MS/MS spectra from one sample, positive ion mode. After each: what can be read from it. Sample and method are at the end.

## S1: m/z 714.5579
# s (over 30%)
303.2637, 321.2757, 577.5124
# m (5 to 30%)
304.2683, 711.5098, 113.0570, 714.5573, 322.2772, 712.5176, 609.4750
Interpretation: No confident match or formula. Observed at 11.4 min.

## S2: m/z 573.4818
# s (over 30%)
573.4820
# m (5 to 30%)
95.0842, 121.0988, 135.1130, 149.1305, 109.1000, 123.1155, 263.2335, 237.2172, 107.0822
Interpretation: Small ions: 123.1155 C9H15+, 109.1000 C8H13+, 95.0842 C7H11+. Observed at 11.5 min.

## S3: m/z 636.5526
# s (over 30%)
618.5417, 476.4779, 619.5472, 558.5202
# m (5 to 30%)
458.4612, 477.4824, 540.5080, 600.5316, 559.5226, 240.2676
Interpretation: Reads as inorganic or metal-containing ion. Observed at 12.2 min.

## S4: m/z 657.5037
# s (over 30%)
657.5021 [C39H70NaO6+ (precursor)]
# m (5 to 30%)
381.2939 [C21H42NaO4+], 575.5012, 353.2675 [C21H37O4+]
# w (up to 5%)
597.4720, 403.2833 [C25H39O4+], 404.2816, 592.5008, 135.1178, 591.4909 [C35H68NaO5+]
Interpretation: Ion formula probably C39H70NaO6+. Observed at 12.6 min.

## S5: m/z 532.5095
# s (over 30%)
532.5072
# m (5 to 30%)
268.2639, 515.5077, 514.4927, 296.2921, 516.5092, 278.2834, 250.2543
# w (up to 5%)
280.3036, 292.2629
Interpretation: Ion formula probably C35H66NO2+. Observed at 12.9 min.

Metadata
Source given for the study: food metagenome
Acquired on: maXis
This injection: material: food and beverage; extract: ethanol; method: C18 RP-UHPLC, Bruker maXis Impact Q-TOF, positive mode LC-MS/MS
Data set: Global Foodomics dataset 3500
